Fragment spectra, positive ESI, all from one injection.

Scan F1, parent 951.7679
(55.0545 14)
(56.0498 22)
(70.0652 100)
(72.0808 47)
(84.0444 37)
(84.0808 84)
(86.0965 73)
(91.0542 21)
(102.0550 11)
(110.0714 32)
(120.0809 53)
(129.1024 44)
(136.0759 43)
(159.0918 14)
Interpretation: Low-mass fragments fit 159.0918 C10H11N2+, 136.0759 C8H10NO+, 129.1024 C6H13N2O+, 120.0809 C8H10N+, 110.0714 C5H8N3+, 102.0550 C4H8NO2+, 91.0542 C7H7+, 86.0965 C5H12N+, 84.0808 C5H10N+, 84.0444 C4H6NO+, 72.0808 C4H10N+, 70.0652 C4H8N+, 56.0498 C3H6N+, 55.0545 C4H7+. Formula: undetermined. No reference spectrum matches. RT = 313 s

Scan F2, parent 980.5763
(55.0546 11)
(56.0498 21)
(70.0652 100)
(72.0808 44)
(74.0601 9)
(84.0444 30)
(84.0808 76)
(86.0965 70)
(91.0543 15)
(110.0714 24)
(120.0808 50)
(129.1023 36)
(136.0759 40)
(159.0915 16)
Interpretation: Low-mass fragments fit 159.0915 C10H11N2+, 136.0759 C8H10NO+, 129.1023 C6H13N2O+, 120.0808 C8H10N+, 110.0714 C5H8N3+, 91.0543 C7H7+, 86.0965 C5H12N+, 84.0808 C5H10N+, 84.0444 C4H6NO+, 74.0601 C3H8NO+, 72.0808 C4H10N+, 70.0652 C4H8N+, 56.0498 C3H6N+, 55.0546 C4H7+. Formula: undetermined. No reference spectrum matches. RT = 313 s

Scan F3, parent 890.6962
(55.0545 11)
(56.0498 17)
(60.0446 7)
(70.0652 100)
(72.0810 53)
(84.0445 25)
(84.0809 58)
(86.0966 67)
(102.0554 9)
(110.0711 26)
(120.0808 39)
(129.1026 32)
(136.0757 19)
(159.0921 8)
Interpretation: Low-mass fragments fit 159.0921 C10H11N2+, 136.0757 C8H10NO+, 129.1026 C6H13N2O+, 120.0808 C8H10N+, 110.0711 C5H8N3+, 102.0554 C4H8NO2+, 86.0966 C5H12N+, 84.0809 C5H10N+, 84.0445 C4H6NO+, 72.0810 C4H10N+, 70.0652 C4H8N+, 60.0446 C2H6NO+, 56.0498 C3H6N+, 55.0545 C4H7+. Formula: undetermined. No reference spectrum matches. RT = 313 s

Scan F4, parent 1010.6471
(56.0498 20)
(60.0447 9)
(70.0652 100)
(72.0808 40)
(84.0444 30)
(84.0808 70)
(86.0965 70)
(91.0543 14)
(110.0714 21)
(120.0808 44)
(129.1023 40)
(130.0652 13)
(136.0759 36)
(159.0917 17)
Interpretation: Low-mass fragments fit 159.0917 C10H11N2+, 136.0759 C8H10NO+, 130.0652 C9H8N+, 129.1023 C6H13N2O+, 120.0808 C8H10N+, 110.0714 C5H8N3+, 91.0543 C7H7+, 86.0965 C5H12N+, 84.0808 C5H10N+, 84.0444 C4H6NO+, 72.0808 C4H10N+, 70.0652 C4H8N+, 60.0447 C2H6NO+, 56.0498 C3H6N+. Formula: undetermined. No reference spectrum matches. RT = 313 s

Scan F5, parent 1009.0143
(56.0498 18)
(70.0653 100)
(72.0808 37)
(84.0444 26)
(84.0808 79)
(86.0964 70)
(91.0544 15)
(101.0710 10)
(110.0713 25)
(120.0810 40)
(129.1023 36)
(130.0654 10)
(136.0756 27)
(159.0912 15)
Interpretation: Low-mass fragments fit 159.0912 C10H11N2+, 130.0654 C9H8N+, 129.1023 C6H13N2O+, 120.0810 C8H10N+, 110.0713 C5H8N3+, 101.0710 C4H9N2O+, 91.0544 C7H7+, 86.0964 C5H12N+, 84.0808 C5H10N+, 84.0444 C4H6NO+, 72.0808 C4H10N+, 70.0653 C4H8N+, 56.0498 C3H6N+. Formula: undetermined. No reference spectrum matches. RT = 313 s

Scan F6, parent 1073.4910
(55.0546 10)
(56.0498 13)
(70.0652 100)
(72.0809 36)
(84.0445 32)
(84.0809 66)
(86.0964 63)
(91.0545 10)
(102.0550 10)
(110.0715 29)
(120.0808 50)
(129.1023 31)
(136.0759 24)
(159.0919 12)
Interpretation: Low-mass fragments fit 159.0919 C10H11N2+, 136.0759 C8H10NO+, 129.1023 C6H13N2O+, 120.0808 C8H10N+, 110.0715 C5H8N3+, 102.0550 C4H8NO2+, 91.0545 C7H7+, 86.0964 C5H12N+, 84.0809 C5H10N+, 84.0445 C4H6NO+, 72.0809 C4H10N+, 70.0652 C4H8N+, 56.0498 C3H6N+, 55.0546 C4H7+. Formula: undetermined. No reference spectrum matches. RT = 314 s

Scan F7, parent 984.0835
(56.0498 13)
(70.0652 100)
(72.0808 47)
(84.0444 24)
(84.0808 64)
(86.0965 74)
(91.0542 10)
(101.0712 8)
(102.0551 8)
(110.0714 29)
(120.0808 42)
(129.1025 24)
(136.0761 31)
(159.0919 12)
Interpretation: Low-mass fragments fit 159.0919 C10H11N2+, 136.0761 C8H10NO+, 129.1025 C6H13N2O+, 120.0808 C8H10N+, 110.0714 C5H8N3+, 102.0551 C4H8NO2+, 101.0712 C4H9N2O+, 91.0542 C7H7+, 86.0965 C5H12N+, 84.0808 C5H10N+, 84.0444 C4H6NO+, 72.0808 C4H10N+, 70.0652 C4H8N+, 56.0498 C3H6N+. Formula: undetermined. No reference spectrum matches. RT = 314 s

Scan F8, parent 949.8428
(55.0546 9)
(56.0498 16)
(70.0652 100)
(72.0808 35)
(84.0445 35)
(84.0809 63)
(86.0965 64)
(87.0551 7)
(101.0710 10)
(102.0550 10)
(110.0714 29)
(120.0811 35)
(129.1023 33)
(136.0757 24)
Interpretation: Low-mass fragments fit 136.0757 C8H10NO+, 129.1023 C6H13N2O+, 120.0811 C8H10N+, 110.0714 C5H8N3+, 102.0550 C4H8NO2+, 101.0710 C4H9N2O+, 87.0551 C3H7N2O+, 86.0965 C5H12N+, 84.0809 C5H10N+, 84.0445 C4H6NO+, 72.0808 C4H10N+, 70.0652 C4H8N+, 56.0498 C3H6N+, 55.0546 C4H7+. Formula: undetermined. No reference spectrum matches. RT = 314 s

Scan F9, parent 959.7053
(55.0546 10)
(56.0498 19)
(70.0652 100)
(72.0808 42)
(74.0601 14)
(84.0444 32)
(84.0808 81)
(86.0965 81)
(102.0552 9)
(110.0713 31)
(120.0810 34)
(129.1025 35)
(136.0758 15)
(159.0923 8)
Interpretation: Low-mass fragments fit 159.0923 C10H11N2+, 136.0758 C8H10NO+, 129.1025 C6H13N2O+, 120.0810 C8H10N+, 110.0713 C5H8N3+, 102.0552 C4H8NO2+, 86.0965 C5H12N+, 84.0808 C5H10N+, 84.0444 C4H6NO+, 74.0601 C3H8NO+, 72.0808 C4H10N+, 70.0652 C4H8N+, 56.0498 C3H6N+, 55.0546 C4H7+. Formula: undetermined. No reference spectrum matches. RT = 315 s

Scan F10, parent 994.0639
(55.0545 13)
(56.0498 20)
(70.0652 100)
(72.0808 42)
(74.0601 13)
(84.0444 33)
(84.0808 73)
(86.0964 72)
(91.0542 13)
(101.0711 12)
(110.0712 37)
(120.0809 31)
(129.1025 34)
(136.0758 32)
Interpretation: Low-mass fragments fit 136.0758 C8H10NO+, 129.1025 C6H13N2O+, 120.0809 C8H10N+, 110.0712 C5H8N3+, 101.0711 C4H9N2O+, 91.0542 C7H7+, 86.0964 C5H12N+, 84.0808 C5H10N+, 84.0444 C4H6NO+, 74.0601 C3H8NO+, 72.0808 C4H10N+, 70.0652 C4H8N+, 56.0498 C3H6N+, 55.0545 C4H7+. Formula: undetermined. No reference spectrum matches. RT = 315 s

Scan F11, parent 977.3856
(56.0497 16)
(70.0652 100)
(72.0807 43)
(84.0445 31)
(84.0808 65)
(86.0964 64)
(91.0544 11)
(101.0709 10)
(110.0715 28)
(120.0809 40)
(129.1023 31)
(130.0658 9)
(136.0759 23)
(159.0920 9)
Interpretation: Low-mass fragments fit 159.0920 C10H11N2+, 136.0759 C8H10NO+, 130.0658 C9H8N+, 129.1023 C6H13N2O+, 120.0809 C8H10N+, 101.0709 C4H9N2O+, 91.0544 C7H7+, 86.0964 C5H12N+, 84.0808 C5H10N+, 84.0445 C4H6NO+, 72.0807 C4H10N+, 70.0652 C4H8N+, 56.0497 C3H6N+. Formula: undetermined. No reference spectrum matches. RT = 315 s

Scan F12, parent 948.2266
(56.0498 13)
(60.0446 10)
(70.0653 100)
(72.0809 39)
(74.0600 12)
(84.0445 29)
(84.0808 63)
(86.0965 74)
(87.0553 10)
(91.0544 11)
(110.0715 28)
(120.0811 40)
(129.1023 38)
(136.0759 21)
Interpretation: Low-mass fragments fit 136.0759 C8H10NO+, 129.1023 C6H13N2O+, 120.0811 C8H10N+, 110.0715 C5H8N3+, 91.0544 C7H7+, 87.0553 C3H7N2O+, 86.0965 C5H12N+, 84.0808 C5H10N+, 84.0445 C4H6NO+, 74.0600 C3H8NO+, 72.0809 C4H10N+, 70.0653 C4H8N+, 60.0446 C2H6NO+, 56.0498 C3H6N+. Formula: undetermined. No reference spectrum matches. RT = 316 s

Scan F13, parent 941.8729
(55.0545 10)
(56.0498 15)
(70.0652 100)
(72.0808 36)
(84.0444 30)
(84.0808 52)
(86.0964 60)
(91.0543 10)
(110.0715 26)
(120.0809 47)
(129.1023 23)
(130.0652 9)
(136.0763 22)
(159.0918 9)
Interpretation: Low-mass fragments fit 159.0918 C10H11N2+, 136.0763 C8H10NO+, 130.0652 C9H8N+, 129.1023 C6H13N2O+, 120.0809 C8H10N+, 91.0543 C7H7+, 86.0964 C5H12N+, 84.0808 C5H10N+, 84.0444 C4H6NO+, 72.0808 C4H10N+, 70.0652 C4H8N+, 56.0498 C3H6N+, 55.0545 C4H7+. Formula: undetermined. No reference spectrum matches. RT = 316 s

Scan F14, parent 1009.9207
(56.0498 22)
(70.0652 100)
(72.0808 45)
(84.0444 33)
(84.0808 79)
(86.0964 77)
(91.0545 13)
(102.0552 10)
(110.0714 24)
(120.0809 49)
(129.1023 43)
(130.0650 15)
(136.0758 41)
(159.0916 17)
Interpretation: Low-mass fragments fit 159.0916 C10H11N2+, 136.0758 C8H10NO+, 130.0650 C9H8N+, 129.1023 C6H13N2O+, 120.0809 C8H10N+, 110.0714 C5H8N3+, 102.0552 C4H8NO2+, 91.0545 C7H7+, 86.0964 C5H12N+, 84.0808 C5H10N+, 84.0444 C4H6NO+, 72.0808 C4H10N+, 70.0652 C4H8N+, 56.0498 C3H6N+. Formula: undetermined. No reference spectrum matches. RT = 317 s

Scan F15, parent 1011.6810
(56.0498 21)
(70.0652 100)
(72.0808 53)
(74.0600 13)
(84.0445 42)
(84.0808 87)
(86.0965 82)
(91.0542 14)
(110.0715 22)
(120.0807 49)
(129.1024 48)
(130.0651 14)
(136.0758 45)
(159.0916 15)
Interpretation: Low-mass fragments fit 159.0916 C10H11N2+, 136.0758 C8H10NO+, 130.0651 C9H8N+, 129.1024 C6H13N2O+, 120.0807 C8H10N+, 110.0715 C5H8N3+, 91.0542 C7H7+, 86.0965 C5H12N+, 84.0808 C5H10N+, 84.0445 C4H6NO+, 74.0600 C3H8NO+, 72.0808 C4H10N+, 70.0652 C4H8N+, 56.0498 C3H6N+. Formula: undetermined. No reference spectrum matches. RT = 317 s

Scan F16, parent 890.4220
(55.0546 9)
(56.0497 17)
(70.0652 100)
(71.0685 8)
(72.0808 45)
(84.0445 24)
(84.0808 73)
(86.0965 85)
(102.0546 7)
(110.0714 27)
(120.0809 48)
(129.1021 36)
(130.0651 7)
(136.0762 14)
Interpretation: Low-mass fragments fit 136.0762 C8H10NO+, 130.0651 C9H8N+, 120.0809 C8H10N+, 110.0714 C5H8N3+, 102.0546 C4H8NO2+, 86.0965 C5H12N+, 84.0808 C5H10N+, 84.0445 C4H6NO+, 72.0808 C4H10N+, 70.0652 C4H8N+, 56.0497 C3H6N+, 55.0546 C4H7+. Formula: undetermined. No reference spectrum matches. RT = 317 s

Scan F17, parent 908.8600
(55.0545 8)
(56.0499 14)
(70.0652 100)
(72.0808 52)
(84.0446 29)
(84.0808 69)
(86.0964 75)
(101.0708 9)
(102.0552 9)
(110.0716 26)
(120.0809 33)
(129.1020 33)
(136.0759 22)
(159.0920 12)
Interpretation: Low-mass fragments fit 159.0920 C10H11N2+, 136.0759 C8H10NO+, 120.0809 C8H10N+, 102.0552 C4H8NO2+, 101.0708 C4H9N2O+, 86.0964 C5H12N+, 84.0808 C5H10N+, 84.0446 C4H6NO+, 72.0808 C4H10N+, 70.0652 C4H8N+, 56.0499 C3H6N+, 55.0545 C4H7+. Formula: undetermined. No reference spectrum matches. RT = 317 s

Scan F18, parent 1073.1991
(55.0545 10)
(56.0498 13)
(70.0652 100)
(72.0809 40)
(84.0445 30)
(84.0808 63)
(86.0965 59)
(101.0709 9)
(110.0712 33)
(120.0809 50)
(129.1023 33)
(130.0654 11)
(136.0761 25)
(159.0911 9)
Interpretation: Low-mass fragments fit 159.0911 C10H11N2+, 136.0761 C8H10NO+, 130.0654 C9H8N+, 129.1023 C6H13N2O+, 120.0809 C8H10N+, 110.0712 C5H8N3+, 101.0709 C4H9N2O+, 86.0965 C5H12N+, 84.0808 C5H10N+, 84.0445 C4H6NO+, 72.0809 C4H10N+, 70.0652 C4H8N+, 56.0498 C3H6N+, 55.0545 C4H7+. Formula: undetermined. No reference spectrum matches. RT = 317 s

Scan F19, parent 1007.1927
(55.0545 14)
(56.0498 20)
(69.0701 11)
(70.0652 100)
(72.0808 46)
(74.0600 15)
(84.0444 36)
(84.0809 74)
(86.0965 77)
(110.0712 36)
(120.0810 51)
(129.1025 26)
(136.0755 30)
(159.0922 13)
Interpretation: Low-mass fragments fit 159.0922 C10H11N2+, 129.1025 C6H13N2O+, 120.0810 C8H10N+, 110.0712 C5H8N3+, 86.0965 C5H12N+, 84.0809 C5H10N+, 84.0444 C4H6NO+, 74.0600 C3H8NO+, 72.0808 C4H10N+, 70.0652 C4H8N+, 69.0701 C5H9+, 56.0498 C3H6N+, 55.0545 C4H7+. Formula: undetermined. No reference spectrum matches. RT = 318 s

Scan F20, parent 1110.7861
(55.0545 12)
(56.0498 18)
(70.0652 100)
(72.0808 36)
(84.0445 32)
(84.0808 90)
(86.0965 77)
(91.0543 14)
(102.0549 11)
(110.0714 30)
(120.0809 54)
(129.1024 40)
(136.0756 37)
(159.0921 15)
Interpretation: Low-mass fragments fit 159.0921 C10H11N2+, 136.0756 C8H10NO+, 129.1024 C6H13N2O+, 120.0809 C8H10N+, 110.0714 C5H8N3+, 102.0549 C4H8NO2+, 91.0543 C7H7+, 86.0965 C5H12N+, 84.0808 C5H10N+, 84.0445 C4H6NO+, 72.0808 C4H10N+, 70.0652 C4H8N+, 56.0498 C3H6N+, 55.0545 C4H7+. Formula: undetermined. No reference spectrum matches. RT = 318 s

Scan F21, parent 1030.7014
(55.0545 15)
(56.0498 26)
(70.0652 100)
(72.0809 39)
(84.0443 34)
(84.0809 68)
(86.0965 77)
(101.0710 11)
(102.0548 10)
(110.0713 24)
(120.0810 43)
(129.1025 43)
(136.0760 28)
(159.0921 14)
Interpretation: Low-mass fragments fit 159.0921 C10H11N2+, 136.0760 C8H10NO+, 129.1025 C6H13N2O+, 120.0810 C8H10N+, 110.0713 C5H8N3+, 102.0548 C4H8NO2+, 101.0710 C4H9N2O+, 86.0965 C5H12N+, 84.0809 C5H10N+, 84.0443 C4H6NO+, 72.0809 C4H10N+, 70.0652 C4H8N+, 56.0498 C3H6N+, 55.0545 C4H7+. Formula: undetermined. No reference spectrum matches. RT = 319 s

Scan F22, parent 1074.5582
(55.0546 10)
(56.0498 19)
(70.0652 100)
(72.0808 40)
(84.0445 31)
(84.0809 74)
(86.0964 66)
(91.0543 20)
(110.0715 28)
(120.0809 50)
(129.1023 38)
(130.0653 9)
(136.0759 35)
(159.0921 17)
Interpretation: Low-mass fragments fit 159.0921 C10H11N2+, 136.0759 C8H10NO+, 130.0653 C9H8N+, 129.1023 C6H13N2O+, 120.0809 C8H10N+, 91.0543 C7H7+, 86.0964 C5H12N+, 84.0809 C5H10N+, 84.0445 C4H6NO+, 72.0808 C4H10N+, 70.0652 C4H8N+, 56.0498 C3H6N+, 55.0546 C4H7+. Formula: undetermined. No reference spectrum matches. RT = 319 s

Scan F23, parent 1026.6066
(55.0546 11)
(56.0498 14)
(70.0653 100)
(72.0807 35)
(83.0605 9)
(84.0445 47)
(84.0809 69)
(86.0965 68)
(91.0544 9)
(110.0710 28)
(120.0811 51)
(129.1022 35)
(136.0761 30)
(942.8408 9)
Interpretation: Low-mass fragments fit 136.0761 C8H10NO+, 129.1022 C6H13N2O+, 120.0811 C8H10N+, 110.0710 C5H8N3+, 91.0544 C7H7+, 86.0965 C5H12N+, 84.0809 C5H10N+, 84.0445 C4H6NO+, 83.0605 C4H7N2+, 72.0807 C4H10N+, 70.0653 C4H8N+, 56.0498 C3H6N+, 55.0546 C4H7+. Formula: undetermined. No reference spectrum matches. RT = 320 s

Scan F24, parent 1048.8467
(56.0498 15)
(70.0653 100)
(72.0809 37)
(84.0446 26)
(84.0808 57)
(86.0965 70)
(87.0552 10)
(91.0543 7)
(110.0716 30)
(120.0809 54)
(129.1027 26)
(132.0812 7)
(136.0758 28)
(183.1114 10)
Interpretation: Low-mass fragments fit 136.0758 C8H10NO+, 132.0812 C9H10N+, 129.1027 C6H13N2O+, 120.0809 C8H10N+, 91.0543 C7H7+, 87.0552 C3H7N2O+, 86.0965 C5H12N+, 84.0808 C5H10N+, 84.0446 C4H6NO+, 72.0809 C4H10N+, 70.0653 C4H8N+, 56.0498 C3H6N+. Formula: undetermined. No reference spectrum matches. RT = 320 s

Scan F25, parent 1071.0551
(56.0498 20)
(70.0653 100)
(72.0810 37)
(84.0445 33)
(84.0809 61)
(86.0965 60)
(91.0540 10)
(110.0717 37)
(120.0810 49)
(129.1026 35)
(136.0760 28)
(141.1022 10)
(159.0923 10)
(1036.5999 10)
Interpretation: Low-mass fragments fit 159.0923 C10H11N2+, 141.1022 C7H13N2O+, 136.0760 C8H10NO+, 129.1026 C6H13N2O+, 120.0810 C8H10N+, 91.0540 C7H7+, 86.0965 C5H12N+, 84.0809 C5H10N+, 84.0445 C4H6NO+, 72.0810 C4H10N+, 70.0653 C4H8N+, 56.0498 C3H6N+. Formula: undetermined. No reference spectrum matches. RT = 321 s

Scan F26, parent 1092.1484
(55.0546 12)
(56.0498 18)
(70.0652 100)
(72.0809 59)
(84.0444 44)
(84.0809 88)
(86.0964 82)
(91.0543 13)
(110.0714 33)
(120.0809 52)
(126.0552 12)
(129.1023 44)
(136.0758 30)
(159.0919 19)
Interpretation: Low-mass fragments fit 159.0919 C10H11N2+, 136.0758 C8H10NO+, 129.1023 C6H13N2O+, 126.0552 C6H8NO2+, 120.0809 C8H10N+, 110.0714 C5H8N3+, 91.0543 C7H7+, 86.0964 C5H12N+, 84.0809 C5H10N+, 84.0444 C4H6NO+, 72.0809 C4H10N+, 70.0652 C4H8N+, 56.0498 C3H6N+, 55.0546 C4H7+. Formula: undetermined. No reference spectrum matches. RT = 322 s

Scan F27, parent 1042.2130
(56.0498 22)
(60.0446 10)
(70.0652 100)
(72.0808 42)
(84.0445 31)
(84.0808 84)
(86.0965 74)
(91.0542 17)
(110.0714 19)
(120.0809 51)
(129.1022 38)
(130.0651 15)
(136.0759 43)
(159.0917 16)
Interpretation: Low-mass fragments fit 159.0917 C10H11N2+, 136.0759 C8H10NO+, 130.0651 C9H8N+, 129.1022 C6H13N2O+, 120.0809 C8H10N+, 110.0714 C5H8N3+, 91.0542 C7H7+, 86.0965 C5H12N+, 84.0808 C5H10N+, 84.0445 C4H6NO+, 72.0808 C4H10N+, 70.0652 C4H8N+, 60.0446 C2H6NO+, 56.0498 C3H6N+. Formula: undetermined. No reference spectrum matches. RT = 322 s

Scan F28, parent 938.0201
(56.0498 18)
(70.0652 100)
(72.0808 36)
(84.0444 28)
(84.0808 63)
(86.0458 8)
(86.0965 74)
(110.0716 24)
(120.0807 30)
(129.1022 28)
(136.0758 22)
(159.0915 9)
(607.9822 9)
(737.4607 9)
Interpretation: Low-mass fragments fit 159.0915 C10H11N2+, 136.0758 C8H10NO+, 129.1022 C6H13N2O+, 120.0807 C8H10N+, 86.0965 C5H12N+, 84.0808 C5H10N+, 84.0444 C4H6NO+, 72.0808 C4H10N+, 70.0652 C4H8N+, 56.0498 C3H6N+. Formula: undetermined. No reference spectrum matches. RT = 323 s

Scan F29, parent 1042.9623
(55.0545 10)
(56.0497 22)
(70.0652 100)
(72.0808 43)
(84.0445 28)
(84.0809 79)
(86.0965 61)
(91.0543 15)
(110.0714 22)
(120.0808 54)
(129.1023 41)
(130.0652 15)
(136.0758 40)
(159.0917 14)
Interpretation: Low-mass fragments fit 159.0917 C10H11N2+, 136.0758 C8H10NO+, 130.0652 C9H8N+, 129.1023 C6H13N2O+, 120.0808 C8H10N+, 110.0714 C5H8N3+, 91.0543 C7H7+, 86.0965 C5H12N+, 84.0809 C5H10N+, 84.0445 C4H6NO+, 72.0808 C4H10N+, 70.0652 C4H8N+, 56.0497 C3H6N+, 55.0545 C4H7+. Formula: undetermined. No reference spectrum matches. RT = 323 s

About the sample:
Species: Mus musculus
Instrument: Q Exactive
Run details: strain: C57BL/6J; material: feces; method: Q Exactive
Study: Hyperglycemic Gut Antibiotic Resilience
